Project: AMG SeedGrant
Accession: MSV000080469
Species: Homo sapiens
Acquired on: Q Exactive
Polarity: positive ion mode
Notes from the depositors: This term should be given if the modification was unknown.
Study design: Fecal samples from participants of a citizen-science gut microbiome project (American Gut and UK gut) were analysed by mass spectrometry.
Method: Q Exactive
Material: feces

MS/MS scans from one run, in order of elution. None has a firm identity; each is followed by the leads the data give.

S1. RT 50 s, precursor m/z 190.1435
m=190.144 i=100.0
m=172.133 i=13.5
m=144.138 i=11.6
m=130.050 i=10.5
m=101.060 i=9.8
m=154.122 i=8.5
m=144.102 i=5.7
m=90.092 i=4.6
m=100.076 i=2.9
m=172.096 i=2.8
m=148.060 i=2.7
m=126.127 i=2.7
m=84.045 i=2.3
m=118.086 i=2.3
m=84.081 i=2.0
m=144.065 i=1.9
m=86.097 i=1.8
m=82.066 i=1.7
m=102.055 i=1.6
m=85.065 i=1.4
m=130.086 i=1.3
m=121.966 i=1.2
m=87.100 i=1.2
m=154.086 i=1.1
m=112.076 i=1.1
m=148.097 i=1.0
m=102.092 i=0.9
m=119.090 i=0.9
By mass alone: 148.097 C6H14NO3+, 144.138 C8H18NO+, 130.086 C6H12NO2+, 126.127 C8H16N+, 118.086 C5H12NO2+, 102.092 C5H12NO+, 102.055 C4H8NO2+, 101.060 C5H9O2+, 100.076 C5H10NO+, 90.092 C4H12NO+, 86.097 C5H12N+, 85.065 C5H9O+, 84.081 C5H10N+.

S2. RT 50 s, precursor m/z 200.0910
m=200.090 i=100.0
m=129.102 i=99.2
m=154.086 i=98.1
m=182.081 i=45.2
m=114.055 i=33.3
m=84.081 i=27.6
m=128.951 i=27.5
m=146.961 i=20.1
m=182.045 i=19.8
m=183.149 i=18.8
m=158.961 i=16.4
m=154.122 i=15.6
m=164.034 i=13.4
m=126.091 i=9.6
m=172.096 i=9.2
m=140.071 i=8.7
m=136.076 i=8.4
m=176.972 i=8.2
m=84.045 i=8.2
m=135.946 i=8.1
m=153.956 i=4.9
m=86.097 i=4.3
By mass alone: 154.086 C8H12NO2+, 140.071 C7H10NO2+, 136.076 C8H10NO+, 126.091 C7H12NO+, 114.055 C5H8NO2+, 84.081 C5H10N+, 84.045 C4H6NO+.

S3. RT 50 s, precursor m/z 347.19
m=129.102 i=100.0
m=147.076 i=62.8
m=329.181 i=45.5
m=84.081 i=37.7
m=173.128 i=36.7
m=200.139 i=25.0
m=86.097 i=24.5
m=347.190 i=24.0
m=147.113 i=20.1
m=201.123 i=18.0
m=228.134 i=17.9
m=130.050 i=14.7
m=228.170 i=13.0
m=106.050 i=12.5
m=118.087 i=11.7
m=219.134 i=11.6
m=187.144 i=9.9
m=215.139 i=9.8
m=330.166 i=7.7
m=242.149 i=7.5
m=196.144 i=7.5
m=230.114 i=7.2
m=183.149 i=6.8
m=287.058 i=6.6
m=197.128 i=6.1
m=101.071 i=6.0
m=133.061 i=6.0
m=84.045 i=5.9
By mass alone: 147.113 C6H15N2O2+, 147.076 C5H11N2O3+, 130.050 C5H8NO3+, 129.102 C6H13N2O+, 118.087 C5H12NO2+, 106.050 C3H8NO3+, 101.071 C4H9N2O+, 86.097 C5H12N+, 84.081 C5H10N+, 84.045 C4H6NO+.

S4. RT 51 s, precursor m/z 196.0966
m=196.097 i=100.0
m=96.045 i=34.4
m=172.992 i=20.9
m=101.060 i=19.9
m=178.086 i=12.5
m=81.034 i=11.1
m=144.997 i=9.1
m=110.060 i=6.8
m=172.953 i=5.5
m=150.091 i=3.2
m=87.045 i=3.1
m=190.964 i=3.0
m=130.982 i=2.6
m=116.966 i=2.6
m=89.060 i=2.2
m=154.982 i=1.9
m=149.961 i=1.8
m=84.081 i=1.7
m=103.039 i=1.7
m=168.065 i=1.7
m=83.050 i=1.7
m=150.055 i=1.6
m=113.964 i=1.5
By mass alone: 110.060 C6H8NO+, 101.060 C5H9O2+, 96.045 C5H6NO+, 89.060 C4H9O2+, 87.045 C4H7O2+, 84.081 C5H10N+, 81.034 C5H5O+.

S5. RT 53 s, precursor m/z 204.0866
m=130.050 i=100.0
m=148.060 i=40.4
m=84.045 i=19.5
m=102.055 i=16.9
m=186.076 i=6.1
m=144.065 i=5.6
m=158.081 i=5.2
By mass alone: 158.081 C7H12NO3+, 144.065 C6H10NO3+, 130.050 C5H8NO3+, 102.055 C4H8NO2+, 84.045 C4H6NO+.

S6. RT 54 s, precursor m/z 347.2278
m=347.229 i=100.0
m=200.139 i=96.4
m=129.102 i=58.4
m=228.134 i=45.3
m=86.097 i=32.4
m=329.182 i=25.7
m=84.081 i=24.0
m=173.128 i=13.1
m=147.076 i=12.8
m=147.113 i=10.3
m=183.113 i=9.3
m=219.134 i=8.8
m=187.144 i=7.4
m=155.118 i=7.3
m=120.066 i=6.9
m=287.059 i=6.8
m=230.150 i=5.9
By mass alone: 147.113 C6H15N2O2+, 147.076 C5H11N2O3+, 129.102 C6H13N2O+, 120.066 C4H10NO3+, 86.097 C5H12N+, 84.081 C5H10N+.

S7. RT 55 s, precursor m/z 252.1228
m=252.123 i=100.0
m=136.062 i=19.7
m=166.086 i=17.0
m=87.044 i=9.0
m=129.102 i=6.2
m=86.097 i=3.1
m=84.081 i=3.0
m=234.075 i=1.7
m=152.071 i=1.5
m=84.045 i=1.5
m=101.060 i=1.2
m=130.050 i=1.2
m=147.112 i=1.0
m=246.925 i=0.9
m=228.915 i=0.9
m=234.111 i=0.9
By mass alone: 152.071 C8H10NO2+, 147.112 C6H15N2O2+, 130.050 C5H8NO3+, 129.102 C6H13N2O+, 101.060 C5H9O2+, 87.044 C4H7O2+, 86.097 C5H12N+, 84.081 C5H10N+, 84.045 C4H6NO+.

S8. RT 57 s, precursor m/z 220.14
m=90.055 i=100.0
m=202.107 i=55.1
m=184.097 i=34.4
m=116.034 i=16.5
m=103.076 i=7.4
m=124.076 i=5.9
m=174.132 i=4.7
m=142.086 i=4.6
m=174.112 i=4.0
No confident match or formula.

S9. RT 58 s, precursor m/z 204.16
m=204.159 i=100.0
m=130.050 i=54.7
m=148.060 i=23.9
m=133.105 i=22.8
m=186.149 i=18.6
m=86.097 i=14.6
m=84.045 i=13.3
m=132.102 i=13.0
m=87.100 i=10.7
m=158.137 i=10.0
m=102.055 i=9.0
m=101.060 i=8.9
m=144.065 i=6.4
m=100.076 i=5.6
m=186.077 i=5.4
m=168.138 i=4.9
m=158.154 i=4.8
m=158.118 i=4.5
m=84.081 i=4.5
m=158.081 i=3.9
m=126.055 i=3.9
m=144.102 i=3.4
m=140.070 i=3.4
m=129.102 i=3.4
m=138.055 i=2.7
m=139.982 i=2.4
By mass alone: 158.118 C8H16NO2+, 132.102 C6H14NO2+, 102.055 C4H8NO2+, 101.060 C5H9O2+, 100.076 C5H10NO+, 86.097 C5H12N+, 84.081 C5H10N+.

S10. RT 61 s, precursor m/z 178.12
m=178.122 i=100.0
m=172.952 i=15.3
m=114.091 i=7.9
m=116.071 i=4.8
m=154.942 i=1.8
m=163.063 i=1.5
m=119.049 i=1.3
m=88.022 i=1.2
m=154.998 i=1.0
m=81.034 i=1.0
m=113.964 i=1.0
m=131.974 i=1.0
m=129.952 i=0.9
By mass alone: 116.071 C5H10NO2+, 114.091 C6H12NO+.

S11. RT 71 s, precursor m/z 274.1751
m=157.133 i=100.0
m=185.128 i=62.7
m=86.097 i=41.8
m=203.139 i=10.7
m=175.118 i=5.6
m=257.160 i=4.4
By mass alone: 86.097 C5H12N+.

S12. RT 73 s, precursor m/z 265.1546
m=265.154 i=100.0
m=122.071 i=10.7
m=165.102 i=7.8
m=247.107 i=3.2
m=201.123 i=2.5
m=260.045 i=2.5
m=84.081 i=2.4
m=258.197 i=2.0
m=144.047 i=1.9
By mass alone: 84.081 C5H10N+.

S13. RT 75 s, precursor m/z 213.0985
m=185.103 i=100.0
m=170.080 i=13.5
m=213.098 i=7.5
Unassigned.

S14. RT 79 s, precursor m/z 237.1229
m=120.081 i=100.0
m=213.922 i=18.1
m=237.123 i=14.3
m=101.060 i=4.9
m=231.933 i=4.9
By mass alone: 120.081 C8H10N+.

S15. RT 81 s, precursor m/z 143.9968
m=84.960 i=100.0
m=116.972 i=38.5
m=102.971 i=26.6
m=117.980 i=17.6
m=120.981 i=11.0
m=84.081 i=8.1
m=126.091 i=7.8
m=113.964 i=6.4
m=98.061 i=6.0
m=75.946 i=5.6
Reads as inorganic or metal-containing ion.

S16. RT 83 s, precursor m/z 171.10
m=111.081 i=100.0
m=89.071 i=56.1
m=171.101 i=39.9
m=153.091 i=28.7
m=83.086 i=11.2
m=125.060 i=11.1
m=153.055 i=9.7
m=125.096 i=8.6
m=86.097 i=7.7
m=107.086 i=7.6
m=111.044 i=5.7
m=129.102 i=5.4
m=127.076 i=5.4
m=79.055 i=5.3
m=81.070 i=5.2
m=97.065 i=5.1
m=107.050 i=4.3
By mass alone: 129.102 C6H13N2O+, 127.076 C7H11O2+, 125.096 C8H13O+, 125.060 C7H9O2+, 111.081 C7H11O+, 111.044 C6H7O2+, 107.086 C8H11+, 97.065 C6H9O+.

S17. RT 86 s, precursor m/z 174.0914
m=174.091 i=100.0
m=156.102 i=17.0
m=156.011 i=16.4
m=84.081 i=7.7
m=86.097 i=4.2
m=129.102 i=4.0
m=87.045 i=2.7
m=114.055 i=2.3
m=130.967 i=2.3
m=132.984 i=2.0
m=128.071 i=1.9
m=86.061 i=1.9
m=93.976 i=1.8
By mass alone: 86.097 C5H12N+, 86.061 C4H8NO+.

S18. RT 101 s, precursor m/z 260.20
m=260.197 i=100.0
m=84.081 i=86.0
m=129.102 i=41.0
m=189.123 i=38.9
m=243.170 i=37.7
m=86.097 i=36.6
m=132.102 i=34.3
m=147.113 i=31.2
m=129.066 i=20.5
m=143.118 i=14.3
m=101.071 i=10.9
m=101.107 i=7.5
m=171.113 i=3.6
By mass alone: 86.097 C5H12N+, 84.081 C5H10N+.

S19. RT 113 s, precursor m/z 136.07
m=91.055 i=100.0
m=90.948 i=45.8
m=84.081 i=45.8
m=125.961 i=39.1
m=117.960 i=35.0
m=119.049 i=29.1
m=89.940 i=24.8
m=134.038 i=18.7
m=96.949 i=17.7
Unknown.
